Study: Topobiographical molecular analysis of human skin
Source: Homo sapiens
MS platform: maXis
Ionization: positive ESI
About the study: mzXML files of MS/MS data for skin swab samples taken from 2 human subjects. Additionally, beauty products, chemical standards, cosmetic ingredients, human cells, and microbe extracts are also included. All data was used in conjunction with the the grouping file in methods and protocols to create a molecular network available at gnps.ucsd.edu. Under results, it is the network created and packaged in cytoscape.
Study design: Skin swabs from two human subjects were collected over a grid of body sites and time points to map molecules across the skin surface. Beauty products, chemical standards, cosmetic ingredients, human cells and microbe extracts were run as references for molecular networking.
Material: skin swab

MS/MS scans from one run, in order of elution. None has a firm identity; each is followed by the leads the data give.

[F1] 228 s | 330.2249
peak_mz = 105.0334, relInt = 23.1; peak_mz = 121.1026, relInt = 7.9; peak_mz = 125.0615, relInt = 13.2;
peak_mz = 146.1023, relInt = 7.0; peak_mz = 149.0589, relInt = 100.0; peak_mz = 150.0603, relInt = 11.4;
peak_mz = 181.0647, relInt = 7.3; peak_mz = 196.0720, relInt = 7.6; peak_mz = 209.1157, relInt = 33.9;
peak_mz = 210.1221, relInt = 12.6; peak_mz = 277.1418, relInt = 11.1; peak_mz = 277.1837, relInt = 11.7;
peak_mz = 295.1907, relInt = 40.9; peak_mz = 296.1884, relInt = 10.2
Ion formula probably C17H32NO5+. (p = 0.57).
Peaks: 105.0334 C7H5O+; 149.0589 C9H9O2+ (C8H23NO3 lost); 295.1907 C17H27O4+ (H2O + NH3 lost)

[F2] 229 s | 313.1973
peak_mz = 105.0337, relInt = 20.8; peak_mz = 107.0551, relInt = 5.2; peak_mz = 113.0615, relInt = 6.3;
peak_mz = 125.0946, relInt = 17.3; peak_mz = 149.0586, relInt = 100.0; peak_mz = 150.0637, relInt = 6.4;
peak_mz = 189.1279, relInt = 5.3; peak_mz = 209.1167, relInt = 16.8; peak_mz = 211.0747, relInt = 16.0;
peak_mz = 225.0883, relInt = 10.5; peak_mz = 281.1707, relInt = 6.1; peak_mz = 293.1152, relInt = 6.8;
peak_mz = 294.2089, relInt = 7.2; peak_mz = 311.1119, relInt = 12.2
Ion formula probably C17H29O5+. A better scan would help confirm this. (p = 0.79).
Ranked candidates for C17H28O5 [M+H]+: Arteether, CCOC1OC2OC3(C)CCC4C(C)CCC(C1C)C24OO3: 41%; none of these: 59%
Peaks: 105.0337 C7H5O+; 125.0946 C8H13O+ (C9H16O4 lost); 149.0586 C9H9O2+ (C8H20O3 lost); 209.1167 C12H17O3+ (C5H12O2 lost); 281.1707 C16H25O4+ (CH4O lost)

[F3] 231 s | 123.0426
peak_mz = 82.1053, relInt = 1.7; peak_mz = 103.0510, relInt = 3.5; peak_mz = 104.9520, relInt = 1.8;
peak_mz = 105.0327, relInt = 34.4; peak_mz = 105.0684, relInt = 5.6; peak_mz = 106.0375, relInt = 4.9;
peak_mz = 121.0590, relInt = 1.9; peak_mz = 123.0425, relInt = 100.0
Ion formula probably C7H7O2+. A better scan would help confirm this. (p = 0.83).
Peaks: 105.0327 C7H5O+ (H2O lost); 123.0425 C7H7O2+ precursor
